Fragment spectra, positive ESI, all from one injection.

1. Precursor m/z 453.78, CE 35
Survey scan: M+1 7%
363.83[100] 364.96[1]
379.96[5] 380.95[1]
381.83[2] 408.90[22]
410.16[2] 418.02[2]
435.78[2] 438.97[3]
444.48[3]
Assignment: Reads as inorganic or metal-containing ion. Confidence 0.65. Elutes at 105.9 min.

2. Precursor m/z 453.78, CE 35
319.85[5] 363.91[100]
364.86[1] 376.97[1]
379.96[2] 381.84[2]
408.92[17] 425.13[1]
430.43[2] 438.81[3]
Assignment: Reads as inorganic or metal-containing ion. Confidence 0.80. Elutes at 106.4 min.

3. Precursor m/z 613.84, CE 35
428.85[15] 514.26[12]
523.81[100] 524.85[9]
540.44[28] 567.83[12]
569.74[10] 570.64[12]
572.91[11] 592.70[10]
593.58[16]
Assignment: Reads as inorganic or metal-containing ion. Confidence 0.65. Elutes at 106.3 min.

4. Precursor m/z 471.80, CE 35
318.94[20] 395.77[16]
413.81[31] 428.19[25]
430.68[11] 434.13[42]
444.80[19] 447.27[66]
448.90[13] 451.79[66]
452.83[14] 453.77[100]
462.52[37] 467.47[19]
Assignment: Reads as inorganic or metal-containing ion. Confidence 0.65. Elutes at 106.1 min.

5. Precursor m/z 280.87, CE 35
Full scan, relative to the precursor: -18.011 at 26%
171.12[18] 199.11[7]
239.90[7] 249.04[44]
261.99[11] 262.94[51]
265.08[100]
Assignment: Reads as inorganic or metal-containing ion. A better scan would help confirm this. Confidence 0.78. Elutes at 106.4 min.

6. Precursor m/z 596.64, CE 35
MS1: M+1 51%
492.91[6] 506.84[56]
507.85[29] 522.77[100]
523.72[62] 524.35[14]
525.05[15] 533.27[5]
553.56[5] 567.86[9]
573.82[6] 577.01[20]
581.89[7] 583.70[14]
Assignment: Reads as inorganic or metal-containing ion. Confidence 0.65. Elutes at 106.2 min.

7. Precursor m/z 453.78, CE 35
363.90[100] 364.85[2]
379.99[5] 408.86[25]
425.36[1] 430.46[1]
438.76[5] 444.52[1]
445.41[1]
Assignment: Reads as inorganic or metal-containing ion. A better scan would help confirm this. Confidence 0.73. Elutes at 105.8 min.

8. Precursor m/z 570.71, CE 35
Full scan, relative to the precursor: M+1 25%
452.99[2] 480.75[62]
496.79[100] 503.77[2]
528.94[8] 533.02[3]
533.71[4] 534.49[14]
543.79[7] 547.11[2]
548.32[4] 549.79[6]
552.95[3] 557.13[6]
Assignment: Reads as inorganic or metal-containing ion. Confidence 0.65. Elutes at 106.2 min.

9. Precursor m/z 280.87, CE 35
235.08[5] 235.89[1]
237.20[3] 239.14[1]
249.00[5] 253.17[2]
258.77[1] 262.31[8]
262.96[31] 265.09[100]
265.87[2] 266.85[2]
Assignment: Reads as inorganic or metal-containing ion. A better scan would help confirm this. Confidence 0.78. Elutes at 106.3 min.

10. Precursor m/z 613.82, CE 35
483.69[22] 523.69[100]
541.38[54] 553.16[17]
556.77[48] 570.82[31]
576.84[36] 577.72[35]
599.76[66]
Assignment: Reads as inorganic or metal-containing ion. Confidence 0.65. Elutes at 106.2 min.

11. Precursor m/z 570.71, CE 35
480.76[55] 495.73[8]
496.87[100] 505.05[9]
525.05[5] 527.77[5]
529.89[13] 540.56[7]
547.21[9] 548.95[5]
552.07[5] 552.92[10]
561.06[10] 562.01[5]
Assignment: Reads as inorganic or metal-containing ion. Confidence 0.65. Elutes at 106.1 min.

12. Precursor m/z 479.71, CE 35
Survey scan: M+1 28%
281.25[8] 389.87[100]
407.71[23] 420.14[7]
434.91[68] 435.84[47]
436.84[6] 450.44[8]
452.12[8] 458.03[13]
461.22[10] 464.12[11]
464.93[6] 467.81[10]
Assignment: Reads as inorganic or metal-containing ion. Confidence 0.65. Elutes at 106.5 min.

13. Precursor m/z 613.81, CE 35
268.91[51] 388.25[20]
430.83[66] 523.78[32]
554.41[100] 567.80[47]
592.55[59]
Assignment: Reads as inorganic or metal-containing ion. Confidence 0.65. Elutes at 106.5 min.

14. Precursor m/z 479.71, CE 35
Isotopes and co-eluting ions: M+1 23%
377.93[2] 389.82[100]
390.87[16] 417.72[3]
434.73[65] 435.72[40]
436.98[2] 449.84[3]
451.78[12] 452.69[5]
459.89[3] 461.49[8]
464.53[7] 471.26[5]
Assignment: Reads as inorganic or metal-containing ion. Confidence 0.65. Elutes at 106.0 min.

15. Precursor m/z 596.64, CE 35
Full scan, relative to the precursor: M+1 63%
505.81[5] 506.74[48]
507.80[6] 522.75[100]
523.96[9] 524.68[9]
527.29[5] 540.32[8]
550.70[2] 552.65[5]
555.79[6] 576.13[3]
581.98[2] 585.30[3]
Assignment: Reads as inorganic or metal-containing ion. Confidence 0.65. Elutes at 106.0 min.

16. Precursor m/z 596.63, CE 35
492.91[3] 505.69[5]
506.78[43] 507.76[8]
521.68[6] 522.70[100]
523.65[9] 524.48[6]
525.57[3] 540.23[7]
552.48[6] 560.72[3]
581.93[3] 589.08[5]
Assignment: Reads as inorganic or metal-containing ion. Confidence 0.65. Elutes at 105.6 min.

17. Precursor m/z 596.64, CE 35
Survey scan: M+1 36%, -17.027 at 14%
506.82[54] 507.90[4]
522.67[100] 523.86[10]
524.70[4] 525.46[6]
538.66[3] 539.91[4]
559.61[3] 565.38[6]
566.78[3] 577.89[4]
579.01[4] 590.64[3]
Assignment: Reads as inorganic or metal-containing ion. Confidence 0.65. Elutes at 106.0 min.

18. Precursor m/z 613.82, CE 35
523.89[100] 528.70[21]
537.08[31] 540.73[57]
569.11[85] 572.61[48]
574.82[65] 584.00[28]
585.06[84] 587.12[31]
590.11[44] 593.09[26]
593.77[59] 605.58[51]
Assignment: Reads as inorganic or metal-containing ion. Confidence 0.65. Elutes at 105.8 min.

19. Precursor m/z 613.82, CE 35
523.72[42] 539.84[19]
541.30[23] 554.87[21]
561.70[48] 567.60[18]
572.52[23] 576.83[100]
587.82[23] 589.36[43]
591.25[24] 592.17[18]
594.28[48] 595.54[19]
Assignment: Reads as inorganic or metal-containing ion. Confidence 0.65. Elutes at 105.9 min.

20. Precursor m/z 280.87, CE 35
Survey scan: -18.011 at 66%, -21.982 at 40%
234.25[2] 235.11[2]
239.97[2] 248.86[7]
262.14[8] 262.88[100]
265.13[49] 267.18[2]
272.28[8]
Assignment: Reads as inorganic or metal-containing ion. A better scan would help confirm this. Confidence 0.78. Elutes at 105.6 min.

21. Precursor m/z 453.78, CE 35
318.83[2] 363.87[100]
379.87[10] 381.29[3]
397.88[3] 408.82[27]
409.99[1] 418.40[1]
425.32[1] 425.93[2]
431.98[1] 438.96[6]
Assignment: Reads as inorganic or metal-containing ion. A better scan would help confirm this. Confidence 0.78. Elutes at 106.3 min.

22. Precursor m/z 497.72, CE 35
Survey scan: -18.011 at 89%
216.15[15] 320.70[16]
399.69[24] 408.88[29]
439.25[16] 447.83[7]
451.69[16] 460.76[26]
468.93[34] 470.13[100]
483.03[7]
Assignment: Reads as inorganic or metal-containing ion. Confidence 0.65. Elutes at 106.5 min.

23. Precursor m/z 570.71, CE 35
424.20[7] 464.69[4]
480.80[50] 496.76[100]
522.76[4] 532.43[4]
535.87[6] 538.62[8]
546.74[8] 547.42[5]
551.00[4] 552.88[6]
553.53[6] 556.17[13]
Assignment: Reads as inorganic or metal-containing ion. Confidence 0.65. Elutes at 106.2 min.

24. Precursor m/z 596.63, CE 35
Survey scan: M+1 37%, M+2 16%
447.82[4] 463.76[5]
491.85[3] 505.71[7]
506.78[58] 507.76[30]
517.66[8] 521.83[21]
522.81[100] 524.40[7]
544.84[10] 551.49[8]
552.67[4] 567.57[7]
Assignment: Reads as inorganic or metal-containing ion. Confidence 0.65. Elutes at 106.4 min.

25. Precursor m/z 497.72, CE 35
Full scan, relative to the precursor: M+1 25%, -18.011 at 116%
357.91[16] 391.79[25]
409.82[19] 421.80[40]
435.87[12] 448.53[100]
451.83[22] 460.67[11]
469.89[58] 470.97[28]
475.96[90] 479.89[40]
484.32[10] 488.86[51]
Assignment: Reads as inorganic or metal-containing ion. Confidence 0.65. Elutes at 106.3 min.

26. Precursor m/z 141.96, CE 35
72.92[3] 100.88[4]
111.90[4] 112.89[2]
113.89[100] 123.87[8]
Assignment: Reads as inorganic or metal-containing ion. Confidence 0.65. Elutes at 105.7 min.

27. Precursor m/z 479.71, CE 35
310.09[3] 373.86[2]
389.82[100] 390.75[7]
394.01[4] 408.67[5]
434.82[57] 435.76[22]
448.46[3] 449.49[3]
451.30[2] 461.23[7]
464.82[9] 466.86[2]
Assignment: Reads as inorganic or metal-containing ion. Confidence 0.65. Elutes at 106.0 min.

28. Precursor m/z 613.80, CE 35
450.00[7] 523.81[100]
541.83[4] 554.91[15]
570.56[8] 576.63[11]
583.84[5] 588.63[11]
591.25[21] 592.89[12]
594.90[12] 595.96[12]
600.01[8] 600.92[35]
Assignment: Reads as inorganic or metal-containing ion. Confidence 0.65. Elutes at 106.0 min.

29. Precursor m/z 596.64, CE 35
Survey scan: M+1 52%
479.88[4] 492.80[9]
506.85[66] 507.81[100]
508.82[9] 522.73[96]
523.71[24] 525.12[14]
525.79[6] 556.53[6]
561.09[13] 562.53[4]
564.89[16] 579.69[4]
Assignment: Reads as inorganic or metal-containing ion. Confidence 0.65. Elutes at 106.4 min.

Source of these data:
Listed for the study as a whole: food metagenome, blank sample
MS platform: LTQ-FT (Thermo Fisher Scientific)
Sample metadata: organism: food metagenome; food: Yogurt
Project: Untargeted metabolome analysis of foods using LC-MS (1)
